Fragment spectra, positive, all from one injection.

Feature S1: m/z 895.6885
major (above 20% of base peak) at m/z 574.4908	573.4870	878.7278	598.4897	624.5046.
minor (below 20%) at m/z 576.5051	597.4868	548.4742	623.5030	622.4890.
Tentatively the lipid PE 46:5 (C51H92NO8P, [M+NH4]+). Estimated probability 0.58. RT 9.9 min.

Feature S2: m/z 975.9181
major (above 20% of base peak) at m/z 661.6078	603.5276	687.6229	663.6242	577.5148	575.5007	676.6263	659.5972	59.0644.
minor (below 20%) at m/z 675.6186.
Ion formula probably C62H120NO6+. The selected precursor is its M+1 isotope peak. RT 11.3 min.

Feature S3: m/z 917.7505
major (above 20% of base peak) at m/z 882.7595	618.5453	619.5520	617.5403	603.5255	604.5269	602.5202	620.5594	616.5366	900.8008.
The ion is C58H102NaO6+. This ion alone may not settle the call. RT 10.5 min.

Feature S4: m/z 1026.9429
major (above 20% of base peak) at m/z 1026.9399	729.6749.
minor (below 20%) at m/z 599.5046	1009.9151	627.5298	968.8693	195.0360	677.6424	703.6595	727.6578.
C66H124NO6+; most likely C66H120O6 as [M+NH4]+. No structure assigned. Estimated probability 0.90. RT 11.6 min.
Peaks: 1026.9399: C66H124NO6+ (precursor) | 1009.9151: C66H121O6+ (loss of NH3) | 968.8693: C62H114NO6+ (loss of C4H10) | 729.6749: C48H89O4+ | 727.6578: C48H87O4+ | 703.6595: C46H87O4+ | 677.6424: C44H85O4+ | 599.5046: C39H67O4+

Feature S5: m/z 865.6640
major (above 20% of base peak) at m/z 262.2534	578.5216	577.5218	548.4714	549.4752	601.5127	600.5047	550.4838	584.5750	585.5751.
Ion formula probably C53H94KO6+. This ion alone may not settle the call. Estimated probability 0.85. RT 10.0 min.
Peaks: 601.5127: C41H70K+ | 600.5047: C41H69K+• | 585.5751: C39H78K+ | 578.5216: C39H71K+• | 577.5218: C37H69O4+ | 548.4714: C37H65K+•

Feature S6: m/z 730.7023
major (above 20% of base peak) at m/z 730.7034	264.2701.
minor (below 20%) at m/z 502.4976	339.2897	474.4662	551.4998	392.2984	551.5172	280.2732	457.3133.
Formula candidates: C48H92NO3+ 0.20. RT 9.3 min.

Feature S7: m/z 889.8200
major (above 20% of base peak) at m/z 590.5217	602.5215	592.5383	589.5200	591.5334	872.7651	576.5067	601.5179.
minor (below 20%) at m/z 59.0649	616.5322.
Ion formula probably C57H109O6+. RT 11.8 min.

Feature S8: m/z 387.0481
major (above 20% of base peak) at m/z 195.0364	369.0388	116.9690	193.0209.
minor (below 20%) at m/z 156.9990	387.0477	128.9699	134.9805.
Formula candidates: C15H16FN2O5S2+ 0.15. Mass differences fit H2O to 369.0388. RT 13.0 min.

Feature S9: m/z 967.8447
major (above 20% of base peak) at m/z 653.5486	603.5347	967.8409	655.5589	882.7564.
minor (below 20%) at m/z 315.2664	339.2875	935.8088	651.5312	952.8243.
Ion formula probably C61H111N2O6+. This ion alone may not settle the call. Estimated probability 0.75. RT 10.5 min.
Peaks: 967.8409: C61H111N2O6+ (precursor) | 882.7564: C56H100NO6+ (loss of C5H11N) | 655.5589: C42H73NO4+• | 651.5312: C38H71N2O6+ | 315.2664: C17H35N2O3+

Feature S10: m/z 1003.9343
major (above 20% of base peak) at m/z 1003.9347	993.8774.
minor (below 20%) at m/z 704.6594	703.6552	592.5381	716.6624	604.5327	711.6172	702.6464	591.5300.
The ion is C63H123N2O6+. This ion alone may not settle the call. RT 11.6 min.

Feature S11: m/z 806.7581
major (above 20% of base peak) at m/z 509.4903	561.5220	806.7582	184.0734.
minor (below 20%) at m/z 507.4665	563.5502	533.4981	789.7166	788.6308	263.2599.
The ion is C51H100NO5+. This scan alone may not settle the call. RT 10.5 min.

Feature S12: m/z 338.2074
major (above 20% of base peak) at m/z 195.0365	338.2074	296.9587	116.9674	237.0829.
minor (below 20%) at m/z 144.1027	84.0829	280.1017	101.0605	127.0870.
Small ions: 144.1027 C7H14NO2+, 101.0605 C5H9O2+. RT 13.8 min.

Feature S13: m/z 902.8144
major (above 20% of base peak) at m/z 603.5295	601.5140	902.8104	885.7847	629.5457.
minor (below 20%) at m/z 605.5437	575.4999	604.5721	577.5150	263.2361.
The ion is C57H108NO6+. This ion alone may not settle the call. RT 10.6 min.

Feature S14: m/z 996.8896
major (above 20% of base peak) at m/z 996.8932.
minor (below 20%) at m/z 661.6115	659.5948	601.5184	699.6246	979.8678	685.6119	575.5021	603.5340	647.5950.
Ion formula probably C64H118NO6+. Estimated probability 0.75. RT 11.1 min.
Peaks: 996.8932: C64H118NO6+ (precursor) | 979.8678: C64H115O6+ (loss of NH3) | 685.6119: C45H81O4+ | 661.6115: C43H81O4+ | 603.5340: C39H71O4+ | 601.5184: C39H69O4+ | 575.5021: C37H67O4+

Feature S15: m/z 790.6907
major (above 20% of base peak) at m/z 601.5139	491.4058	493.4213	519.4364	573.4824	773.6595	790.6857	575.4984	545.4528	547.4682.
The ion is C49H92NO6+. This scan alone may not settle the call. RT 9.6 min.

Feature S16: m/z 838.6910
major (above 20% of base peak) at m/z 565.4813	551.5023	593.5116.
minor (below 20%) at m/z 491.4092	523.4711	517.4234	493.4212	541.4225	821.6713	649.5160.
Ion formula probably C53H92NO6+. RT 9.4 min.
Peaks: 821.6713: C53H89O6+ (loss of NH3) | 565.4813: C35H65O5+ | 551.5023: C35H67O4+ | 523.4711: C33H63O4+ | 491.4092: C31H55O4+

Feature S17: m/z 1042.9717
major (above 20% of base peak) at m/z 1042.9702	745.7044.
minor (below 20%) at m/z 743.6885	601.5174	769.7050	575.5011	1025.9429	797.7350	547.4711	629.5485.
The ion is C67H128NO6+. This scan alone may not settle the call. RT 11.9 min.

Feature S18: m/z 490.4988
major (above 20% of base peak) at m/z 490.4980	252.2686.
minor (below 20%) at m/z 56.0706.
Formula candidates: C33H64NO+ 0.34. RT 9.7 min.

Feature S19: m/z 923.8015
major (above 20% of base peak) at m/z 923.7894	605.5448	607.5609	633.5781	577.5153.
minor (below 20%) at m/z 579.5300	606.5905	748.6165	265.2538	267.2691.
The ion is C58H108NaO6+. This ion alone may not settle the call. RT 11.0 min.

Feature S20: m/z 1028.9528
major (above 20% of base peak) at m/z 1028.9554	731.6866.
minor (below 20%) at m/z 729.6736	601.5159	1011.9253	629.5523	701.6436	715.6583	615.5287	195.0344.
The ion is C66H126NO6+. RT 11.8 min.

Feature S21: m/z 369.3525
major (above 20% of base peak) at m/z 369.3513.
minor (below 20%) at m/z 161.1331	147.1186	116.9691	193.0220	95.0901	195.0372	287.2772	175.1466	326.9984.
Ion formula probably C27H45+. RT 12.4 min.

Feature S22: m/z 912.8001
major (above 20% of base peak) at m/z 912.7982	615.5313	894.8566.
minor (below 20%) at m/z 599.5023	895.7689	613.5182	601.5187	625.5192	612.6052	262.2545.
The ion is C58H106NO6+. RT 10.4 min.

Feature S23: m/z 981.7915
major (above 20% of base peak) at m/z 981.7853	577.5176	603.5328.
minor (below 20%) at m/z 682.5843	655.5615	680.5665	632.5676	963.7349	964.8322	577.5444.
Ion formula probably C63H106NaO6+. RT 10.5 min.
Peaks: 981.7853: C63H106NaO6+ (precursor) | 603.5328: C37H72NaO4+

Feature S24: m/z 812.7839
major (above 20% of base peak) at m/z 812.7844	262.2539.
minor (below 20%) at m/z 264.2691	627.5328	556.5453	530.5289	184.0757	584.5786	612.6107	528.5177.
Ion formula probably C54H102NO3+. Estimated probability 0.64. RT 9.9 min.
Peaks: 812.7844: C54H102NO3+ (precursor) | 612.6107: C42H78NO+ | 584.5786: C40H74NO+ | 556.5453: C38H70NO+ | 530.5289: C36H68NO+ | 528.5177: C36H66NO+ | 264.2691: C18H34N+ | 262.2539: C18H32N+

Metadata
Study organism: Homo sapiens/Rattus norvegicus
Method: QTOF positive mode
Dataset: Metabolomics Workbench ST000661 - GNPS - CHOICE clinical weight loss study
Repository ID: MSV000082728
